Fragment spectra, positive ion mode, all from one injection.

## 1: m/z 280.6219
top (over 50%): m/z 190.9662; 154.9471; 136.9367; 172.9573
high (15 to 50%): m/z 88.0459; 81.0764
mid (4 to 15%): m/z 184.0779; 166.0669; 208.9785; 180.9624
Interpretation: Reads as inorganic or metal-containing ion. Confidence 0.80. RT 3.7 min.

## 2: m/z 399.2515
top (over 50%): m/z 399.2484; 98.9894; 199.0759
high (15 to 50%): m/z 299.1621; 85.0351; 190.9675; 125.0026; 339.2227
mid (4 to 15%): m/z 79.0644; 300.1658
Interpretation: Best ion formula, uncertain: C18H40O7P+. RT 3.7 min.

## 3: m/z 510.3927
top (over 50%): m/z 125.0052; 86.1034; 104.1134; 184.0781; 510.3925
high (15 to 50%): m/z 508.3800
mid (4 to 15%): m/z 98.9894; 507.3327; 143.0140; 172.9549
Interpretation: Composition C26H57NO6P+; not identified further. Some main peaks are unassigned, so the spectrum may be mixed. RT 3.8 min.

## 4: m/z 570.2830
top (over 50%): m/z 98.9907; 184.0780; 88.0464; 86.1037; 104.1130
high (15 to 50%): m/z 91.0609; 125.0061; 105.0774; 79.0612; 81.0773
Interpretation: Best ion formula, uncertain: C28H45NO9P+. Some main peaks are unassigned, so the spectrum may be mixed. RT 3.9 min.

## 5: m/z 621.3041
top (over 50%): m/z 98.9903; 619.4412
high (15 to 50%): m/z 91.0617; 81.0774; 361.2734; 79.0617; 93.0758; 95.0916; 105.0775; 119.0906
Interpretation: Best ion formula, uncertain: C29H50O12P+. The call may need more than this one scan. Some main peaks are unassigned, so the spectrum may be mixed. RT 3.9 min.

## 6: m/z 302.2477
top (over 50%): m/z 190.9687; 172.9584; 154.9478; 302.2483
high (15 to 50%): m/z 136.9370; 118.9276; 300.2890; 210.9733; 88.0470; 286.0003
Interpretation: Best ion formula, uncertain: C20H32NO+. Some main peaks are unassigned, so the spectrum may be mixed. RT 4.0 min.

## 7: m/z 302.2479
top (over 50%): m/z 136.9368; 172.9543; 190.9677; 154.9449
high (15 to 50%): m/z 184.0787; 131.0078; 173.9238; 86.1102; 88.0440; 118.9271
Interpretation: Best ion formula, uncertain: C20H32NO+. A better scan would help confirm this. Some main peaks are unassigned, so the spectrum may be mixed. RT 4.0 min.

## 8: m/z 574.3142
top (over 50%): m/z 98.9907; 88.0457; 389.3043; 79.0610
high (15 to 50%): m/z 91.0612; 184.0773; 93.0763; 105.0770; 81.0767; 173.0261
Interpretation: Best ion formula, uncertain: C28H49NO9P+. Some main peaks are unassigned, so the spectrum may be mixed. RT 4.0 min.

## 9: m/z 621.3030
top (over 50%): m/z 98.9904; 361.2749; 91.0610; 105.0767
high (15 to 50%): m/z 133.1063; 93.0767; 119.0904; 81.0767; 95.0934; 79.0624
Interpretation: No confident formula. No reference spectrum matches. RT 4.0 min.

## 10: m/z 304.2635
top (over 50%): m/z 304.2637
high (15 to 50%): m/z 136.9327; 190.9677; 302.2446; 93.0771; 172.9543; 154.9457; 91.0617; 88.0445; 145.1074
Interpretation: Best ion formula, uncertain: C20H34NO+. A better scan would help confirm this. Some main peaks are unassigned, so the spectrum may be mixed. RT 4.1 min.

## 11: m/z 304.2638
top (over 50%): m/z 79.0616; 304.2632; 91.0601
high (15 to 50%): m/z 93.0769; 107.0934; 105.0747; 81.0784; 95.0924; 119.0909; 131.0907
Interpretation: Best ion formula, uncertain: C20H34NO+. A better scan would help confirm this. Some main peaks are unassigned, so the spectrum may be mixed. RT 4.2 min.

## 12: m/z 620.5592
top (over 50%): m/z 339.2888 [C21H39O3+]
mid (4 to 15%): m/z 340.2936; 98.9909; 304.2653 [C20H34NO+]; 361.2740; 343.1975; 91.0607; 93.0758; 361.2060; 81.0767
Interpretation: Best ion formula, uncertain: C39H74NO4+. RT 4.2 min.

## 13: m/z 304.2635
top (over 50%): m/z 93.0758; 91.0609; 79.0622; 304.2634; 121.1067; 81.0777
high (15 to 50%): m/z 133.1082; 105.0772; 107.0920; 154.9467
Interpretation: Best ion formula, uncertain: C20H34NO+. A better scan would help confirm this. Some main peaks are unassigned, so the spectrum may be mixed. RT 4.2 min.

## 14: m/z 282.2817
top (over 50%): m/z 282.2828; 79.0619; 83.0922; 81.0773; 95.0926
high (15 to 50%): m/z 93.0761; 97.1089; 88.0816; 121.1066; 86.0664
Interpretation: Best ion formula, uncertain: C18H36NO+. May be an in-source fragment. Some main peaks are unassigned, so the spectrum may be mixed. RT 4.3 min.

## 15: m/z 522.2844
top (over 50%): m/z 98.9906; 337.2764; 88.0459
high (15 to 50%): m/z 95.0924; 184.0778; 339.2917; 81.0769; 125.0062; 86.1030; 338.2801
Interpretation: Best ion formula, uncertain: C24H45NO9P+. Some main peaks are unassigned, so the spectrum may be mixed. RT 4.3 min.

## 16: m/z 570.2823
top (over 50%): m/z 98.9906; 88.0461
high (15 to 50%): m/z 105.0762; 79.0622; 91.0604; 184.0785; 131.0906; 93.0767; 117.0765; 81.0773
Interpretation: Best ion formula, uncertain: C28H45NO9P+. The call may need more than this one scan. Some main peaks are unassigned, so the spectrum may be mixed. RT 4.4 min.

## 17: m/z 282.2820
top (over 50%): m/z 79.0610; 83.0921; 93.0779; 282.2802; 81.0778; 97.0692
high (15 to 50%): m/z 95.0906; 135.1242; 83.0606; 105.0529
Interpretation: No confident formula. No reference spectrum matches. RT 4.5 min.

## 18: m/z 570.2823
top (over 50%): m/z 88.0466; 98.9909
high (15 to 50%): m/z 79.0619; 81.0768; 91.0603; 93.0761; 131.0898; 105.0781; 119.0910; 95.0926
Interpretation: Best ion formula, uncertain: C28H45NO9P+. The call may need more than this one scan. Some main peaks are unassigned, so the spectrum may be mixed. RT 4.5 min.

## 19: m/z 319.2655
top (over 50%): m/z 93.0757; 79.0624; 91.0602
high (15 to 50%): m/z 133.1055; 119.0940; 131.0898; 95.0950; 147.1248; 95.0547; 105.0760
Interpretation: No confident formula. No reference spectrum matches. RT 4.5 min.

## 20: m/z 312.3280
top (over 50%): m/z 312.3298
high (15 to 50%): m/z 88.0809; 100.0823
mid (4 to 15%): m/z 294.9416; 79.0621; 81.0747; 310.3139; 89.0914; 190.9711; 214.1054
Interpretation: Best ion formula, uncertain: C20H42NO+. The call may need more than this one scan. RT 4.5 min.

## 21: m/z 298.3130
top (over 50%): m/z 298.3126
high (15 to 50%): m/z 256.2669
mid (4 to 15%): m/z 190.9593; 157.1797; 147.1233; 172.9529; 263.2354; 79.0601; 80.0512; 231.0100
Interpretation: Neutral losses: C3H6 to 256.2669. Fragments with one fitting formula: 80.0512 C5H6N+. No confident formula. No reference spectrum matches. RT 4.5 min.

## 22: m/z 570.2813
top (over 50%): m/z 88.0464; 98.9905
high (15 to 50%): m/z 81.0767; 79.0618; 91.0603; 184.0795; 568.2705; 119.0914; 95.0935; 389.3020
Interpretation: Best ion formula, uncertain: C28H45NO9P+. The call may need more than this one scan. RT 4.5 min.

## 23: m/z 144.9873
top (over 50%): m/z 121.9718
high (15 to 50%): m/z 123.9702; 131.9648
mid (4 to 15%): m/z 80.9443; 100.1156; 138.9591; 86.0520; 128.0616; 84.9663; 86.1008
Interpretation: Reads as inorganic or metal-containing ion. Confidence 0.80. RT 4.6 min.

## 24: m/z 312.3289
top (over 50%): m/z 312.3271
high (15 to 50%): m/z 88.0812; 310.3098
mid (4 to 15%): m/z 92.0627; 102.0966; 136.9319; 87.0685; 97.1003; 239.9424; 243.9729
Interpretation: Best ion formula, uncertain: C20H42NO+. The call may need more than this one scan. RT 4.6 min.

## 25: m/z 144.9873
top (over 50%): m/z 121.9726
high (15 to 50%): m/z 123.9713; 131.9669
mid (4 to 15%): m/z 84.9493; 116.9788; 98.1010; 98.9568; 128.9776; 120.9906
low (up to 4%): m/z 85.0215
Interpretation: Reads as inorganic or metal-containing ion. Confidence 0.80. RT 4.6 min.

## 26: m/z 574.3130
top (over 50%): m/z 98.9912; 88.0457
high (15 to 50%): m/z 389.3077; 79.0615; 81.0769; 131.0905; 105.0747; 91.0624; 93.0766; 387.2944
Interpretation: Best ion formula, uncertain: C28H49NO9P+. Some main peaks are unassigned, so the spectrum may be mixed. RT 4.7 min.

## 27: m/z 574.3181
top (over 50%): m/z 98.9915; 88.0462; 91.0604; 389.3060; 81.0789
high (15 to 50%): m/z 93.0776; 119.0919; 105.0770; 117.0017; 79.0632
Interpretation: Best ion formula, uncertain: C28H49NO9P+. RT 4.7 min.

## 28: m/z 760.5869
top (over 50%): m/z 184.0776 [C12H10NO+]
high (15 to 50%): m/z 86.1037; 125.0061
mid (4 to 15%): m/z 185.0800
low (up to 4%): m/z 760.5862 [C42H83NO8P+ precursor]
Interpretation: Ion C42H83NO8P+, likely [M+H]+ of C42H82NO8P; structure open. Likely class: Glycerophospholipids. A better scan would help confirm this. Confidence 0.85. RT 4.8 min.

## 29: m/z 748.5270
top (over 50%): m/z 184.0778 [C12H10NO+]
high (15 to 50%): m/z 86.1022; 385.2743; 125.0045; 81.0779
mid (4 to 15%): m/z 91.0626; 748.5303 [C43H75NO7P+ precursor]; 79.0618; 95.0920; 93.0761
Interpretation: Best ion formula, uncertain: C43H75NO7P+. Likely class: Glycerophospholipids. Confidence 0.75. RT 4.9 min.

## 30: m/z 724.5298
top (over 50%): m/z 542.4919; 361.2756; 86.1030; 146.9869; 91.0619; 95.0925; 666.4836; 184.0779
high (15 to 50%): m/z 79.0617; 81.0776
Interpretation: Best ion formula, uncertain: C41H75NO7P+. RT 4.9 min.

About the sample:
Species: Mus musculus
Acquired on: impact
Study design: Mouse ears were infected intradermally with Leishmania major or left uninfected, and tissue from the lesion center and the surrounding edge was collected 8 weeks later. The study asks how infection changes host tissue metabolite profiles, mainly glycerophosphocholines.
This injection: time: 8 weeks post-infection; material: ear tissue, lesion site or matched center; extract: aqueous (50% methanol); treatment: Leishmania major infection
Title: Leishmania major ear infection Apr 2017
